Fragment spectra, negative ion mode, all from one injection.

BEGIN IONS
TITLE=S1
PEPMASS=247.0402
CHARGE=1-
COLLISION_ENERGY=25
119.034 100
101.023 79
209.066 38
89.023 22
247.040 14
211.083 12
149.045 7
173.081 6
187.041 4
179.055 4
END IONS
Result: Tentatively glycero-3-phospho-(1'-glycerol), O=P(O)(OCC(O)CO)OCC(O)CO (C6H15O8P, [M-H]-). What was isolated is the M+2 isotope of that ion. (p = 0.56). Retention 60 s.

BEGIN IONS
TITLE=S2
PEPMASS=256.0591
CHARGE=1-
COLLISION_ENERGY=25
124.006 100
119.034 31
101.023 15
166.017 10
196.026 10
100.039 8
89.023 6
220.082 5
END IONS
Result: Ion formula probably C8H15ClNO6-. Much of the strong signal is not assigned to this ion. Retention 60 s.

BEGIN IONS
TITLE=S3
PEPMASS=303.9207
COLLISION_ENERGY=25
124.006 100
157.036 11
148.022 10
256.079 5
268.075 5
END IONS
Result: Reads as inorganic or metal-containing ion. This scan alone may not settle the call. (p = 0.78). Retention 61 s.

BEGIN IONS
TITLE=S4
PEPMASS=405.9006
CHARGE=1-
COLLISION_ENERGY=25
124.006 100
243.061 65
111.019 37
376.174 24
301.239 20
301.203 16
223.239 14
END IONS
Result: Reads as inorganic or metal-containing ion. This scan alone may not settle the call. (p = 0.78). Retention 61 s.

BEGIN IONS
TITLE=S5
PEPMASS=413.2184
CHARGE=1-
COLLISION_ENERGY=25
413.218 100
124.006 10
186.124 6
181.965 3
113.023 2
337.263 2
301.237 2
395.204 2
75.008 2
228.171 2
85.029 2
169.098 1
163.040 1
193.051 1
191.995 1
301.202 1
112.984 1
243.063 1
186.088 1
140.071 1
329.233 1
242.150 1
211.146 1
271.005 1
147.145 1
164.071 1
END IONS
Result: Ion formula probably C21H33O8-. This scan alone may not settle the call. Retention 62 s.

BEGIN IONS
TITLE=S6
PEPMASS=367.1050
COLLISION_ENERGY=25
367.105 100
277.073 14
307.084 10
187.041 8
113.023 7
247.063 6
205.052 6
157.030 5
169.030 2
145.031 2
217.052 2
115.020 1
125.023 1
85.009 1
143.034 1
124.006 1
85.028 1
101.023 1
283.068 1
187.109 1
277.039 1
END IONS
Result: Precursor loses C2H4O2 to 307.084, C6H10O5 to 205.052, C6H12O6 to 187.041. Formula: undetermined. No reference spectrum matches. Retention 62 s.

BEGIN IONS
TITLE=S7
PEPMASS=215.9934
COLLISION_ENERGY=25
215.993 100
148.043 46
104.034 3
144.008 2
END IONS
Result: Reads as inorganic or metal-containing ion. This scan alone may not settle the call. (p = 0.78) The spectrum may be mixed. Retention 63 s.

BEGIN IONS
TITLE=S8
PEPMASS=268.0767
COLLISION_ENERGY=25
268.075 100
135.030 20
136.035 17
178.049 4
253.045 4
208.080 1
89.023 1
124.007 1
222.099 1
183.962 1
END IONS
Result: Ion C10H11N4O5-, likely [M-H]- of C10H12N4O5; structure open. What was isolated is the M+1 isotope of that ion. (p = 0.87). Retention 64 s.

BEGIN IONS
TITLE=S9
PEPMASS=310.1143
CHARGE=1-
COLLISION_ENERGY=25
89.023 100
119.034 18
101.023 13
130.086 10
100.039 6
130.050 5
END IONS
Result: Ion formula probably C11H20NO9-. (p = 0.70). Retention 64 s.
Peaks: 130.086 C6H12NO2-; 130.050 C5H8NO3-; 119.034 C4H7O4-; 101.023 C4H5O3-; 100.039 C4H6NO2-; 89.023 C3H5O3-

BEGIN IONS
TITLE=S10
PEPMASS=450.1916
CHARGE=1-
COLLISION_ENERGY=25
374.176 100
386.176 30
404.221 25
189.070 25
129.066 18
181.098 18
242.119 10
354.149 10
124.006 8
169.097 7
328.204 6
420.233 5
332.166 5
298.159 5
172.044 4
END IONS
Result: Ion formula probably C18H32N3O8S-. (p = 0.82). Retention 64 s.
Peaks: 386.176 C17H28N3O5S-; 374.176 C16H28N3O5S-; 354.149 C16H24N3O4S-; 298.159 C14H24N3O2S-; 181.098 C9H13N2O2-; 172.044 C7H10NO2S-; 169.097 C8H13N2O2-; 129.066 C5H9N2O2-; 124.006 C2H6NO3S-

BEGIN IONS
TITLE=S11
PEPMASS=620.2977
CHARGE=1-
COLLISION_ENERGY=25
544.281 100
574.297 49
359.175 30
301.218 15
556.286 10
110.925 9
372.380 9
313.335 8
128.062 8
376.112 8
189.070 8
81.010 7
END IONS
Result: Ion formula probably C26H46N5O10S-. (p = 0.79). Retention 65 s.
Peaks: 556.286 C26H42N3O10-; 544.281 C24H42N5O7S-; 189.070 C7H13N2O2S-; 81.010 C3HN2O-

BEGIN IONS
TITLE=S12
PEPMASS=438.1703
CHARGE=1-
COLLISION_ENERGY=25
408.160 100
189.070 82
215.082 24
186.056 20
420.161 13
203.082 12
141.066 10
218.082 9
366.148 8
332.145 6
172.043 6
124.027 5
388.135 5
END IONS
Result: Ion C20H28N3O6S-, likely [M-H]- of C20H29N3O6S; structure open. Another ion of the same compound would help confirm this. (p = 0.75). Retention 65 s.
Peaks: 408.160 C19H26N3O5S-; 366.148 C17H24N3O4S-; 218.082 C12H12NO3-; 215.082 C12H11N2O2-; 203.082 C11H11N2O2-; 172.043 C7H10NO2S-; 141.066 C6H9N2O2-

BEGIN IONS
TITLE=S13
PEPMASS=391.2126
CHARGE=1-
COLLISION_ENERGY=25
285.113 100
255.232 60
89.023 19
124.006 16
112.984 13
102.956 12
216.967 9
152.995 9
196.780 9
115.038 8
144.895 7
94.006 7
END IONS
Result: Ion formula probably C22H31O6-. This scan alone may not settle the call. Retention 65 s.

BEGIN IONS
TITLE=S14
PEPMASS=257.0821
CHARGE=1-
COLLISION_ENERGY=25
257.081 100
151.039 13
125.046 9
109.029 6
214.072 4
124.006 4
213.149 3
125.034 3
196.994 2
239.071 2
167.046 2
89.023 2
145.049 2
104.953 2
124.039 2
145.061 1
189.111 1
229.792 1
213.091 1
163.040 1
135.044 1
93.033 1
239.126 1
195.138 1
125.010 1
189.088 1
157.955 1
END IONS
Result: Ion C15H13O4-, likely [M-H]- of C15H14O4; structure open. Retention 65 s.

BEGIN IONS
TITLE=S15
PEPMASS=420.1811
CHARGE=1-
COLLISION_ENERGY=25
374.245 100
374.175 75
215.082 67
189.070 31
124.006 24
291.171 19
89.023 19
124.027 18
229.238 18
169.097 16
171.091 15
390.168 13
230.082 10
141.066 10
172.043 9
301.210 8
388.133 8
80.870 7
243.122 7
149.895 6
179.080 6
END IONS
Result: Precursor loses CH2O2 to 374.175. Formula: undetermined. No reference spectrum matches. Retention 66 s.

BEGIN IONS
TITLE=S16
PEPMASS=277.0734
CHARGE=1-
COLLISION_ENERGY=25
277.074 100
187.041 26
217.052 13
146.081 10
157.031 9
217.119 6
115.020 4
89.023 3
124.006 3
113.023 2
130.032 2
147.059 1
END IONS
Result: Precursor loses C2H4O2 to 217.052, C6H10O5 to 115.020. Formula: undetermined. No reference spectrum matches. Retention 68 s.

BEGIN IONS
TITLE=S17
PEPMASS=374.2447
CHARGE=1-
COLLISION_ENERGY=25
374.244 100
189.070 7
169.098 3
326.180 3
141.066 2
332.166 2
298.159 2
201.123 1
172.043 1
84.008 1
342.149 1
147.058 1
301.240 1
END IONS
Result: Ion formula probably C21H32N3O3-. Another ion of the same compound would help confirm this. Retention 69 s.

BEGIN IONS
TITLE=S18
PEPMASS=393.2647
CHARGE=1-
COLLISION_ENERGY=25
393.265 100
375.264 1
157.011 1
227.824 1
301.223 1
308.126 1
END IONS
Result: Ion formula probably C23H37O5-. This scan alone may not settle the call. Retention 69 s.

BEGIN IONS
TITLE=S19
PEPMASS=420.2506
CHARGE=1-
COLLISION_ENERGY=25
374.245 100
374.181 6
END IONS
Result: Ion formula probably C22H34N3O5-. (p = 0.81). Retention 69 s.
Peaks: 374.245 C21H32N3O3-

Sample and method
Acquired on: Thermo Q Exactive Plus Orbitrap
Study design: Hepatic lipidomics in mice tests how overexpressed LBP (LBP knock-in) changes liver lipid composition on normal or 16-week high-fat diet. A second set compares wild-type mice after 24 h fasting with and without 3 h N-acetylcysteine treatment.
Sample metadata: run type: pooled QC; method: negative mode, reversed phase C18; material: Liver; chromatography: Reversed phase; ACQUITY UPLC CSH C18 (100 x 2.1mm,1.7um)
Title: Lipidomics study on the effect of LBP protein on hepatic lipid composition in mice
